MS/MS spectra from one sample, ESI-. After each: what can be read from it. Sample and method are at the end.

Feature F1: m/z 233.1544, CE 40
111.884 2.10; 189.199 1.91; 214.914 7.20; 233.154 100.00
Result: Tentative composition C15H21O2-. Retention 7.5 min.

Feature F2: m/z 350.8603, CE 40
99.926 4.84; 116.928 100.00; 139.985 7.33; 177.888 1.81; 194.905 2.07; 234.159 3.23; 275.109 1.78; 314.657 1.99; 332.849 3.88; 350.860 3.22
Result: Reads as inorganic or metal-containing ion. Retention 7.5 min.

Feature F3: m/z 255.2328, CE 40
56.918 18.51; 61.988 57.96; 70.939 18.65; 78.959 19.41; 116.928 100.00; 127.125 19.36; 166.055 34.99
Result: Tentative composition C16H31O2-. Some main peaks are unassigned, so the spectrum may be mixed. Retention 7.5 min.

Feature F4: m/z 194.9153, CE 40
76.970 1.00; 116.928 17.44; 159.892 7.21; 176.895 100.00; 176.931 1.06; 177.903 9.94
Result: Reads as inorganic or metal-containing ion. The spectrum may be mixed. Retention 7.5 min.

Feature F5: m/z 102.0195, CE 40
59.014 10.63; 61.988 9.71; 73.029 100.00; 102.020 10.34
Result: Tentative composition C3H4NO3-. The spectrum may be mixed. Retention 7.5 min.

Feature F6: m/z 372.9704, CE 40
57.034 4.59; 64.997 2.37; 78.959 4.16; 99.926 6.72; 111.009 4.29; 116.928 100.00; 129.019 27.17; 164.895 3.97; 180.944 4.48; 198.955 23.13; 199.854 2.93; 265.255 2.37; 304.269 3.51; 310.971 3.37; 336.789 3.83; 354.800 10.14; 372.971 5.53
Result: Reads as inorganic or metal-containing ion. Retention 7.5 min.

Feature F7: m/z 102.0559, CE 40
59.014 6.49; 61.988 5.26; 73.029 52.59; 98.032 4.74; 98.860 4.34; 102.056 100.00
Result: Tentative formulas, best first: C4H8NO2- 0.72. Assuming C4H8NO2-: fragments: 73.029 C3H5O2-, 59.014 C2H3O2-. Retention 7.4 min.

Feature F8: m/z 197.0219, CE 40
51.000 1.36; 78.959 100.00 O3P- (loss of C5H10O3); 116.928 12.19; 118.926 7.46; 119.978 1.49; 151.896 1.51; 153.937 1.77; 155.897 1.81; 161.890 3.09; 167.011 31.47 C4H8O5P- (loss of CH2O); 176.896 1.71; 178.893 74.03; 179.901 12.01; 182.074 2.58; 197.022 62.43 precursor
Result: C5H10O6P-; most likely C5H11O6P as [M-H]-. No structure assigned. The spectrum may be mixed. Retention 7.5 min.

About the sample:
Mass spectrometer: Thermo Q Exactive HF-X Orbitrap
Study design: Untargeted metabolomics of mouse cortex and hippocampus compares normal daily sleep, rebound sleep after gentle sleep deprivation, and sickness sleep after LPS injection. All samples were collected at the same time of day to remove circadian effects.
Run type: pooled QC
Method: data-dependent MS/MS, negative mode
Run details: chromatography: HILIC; SeQuant ZIC- pHILIC (150 x 2.1mm,5um); material: Brain
Data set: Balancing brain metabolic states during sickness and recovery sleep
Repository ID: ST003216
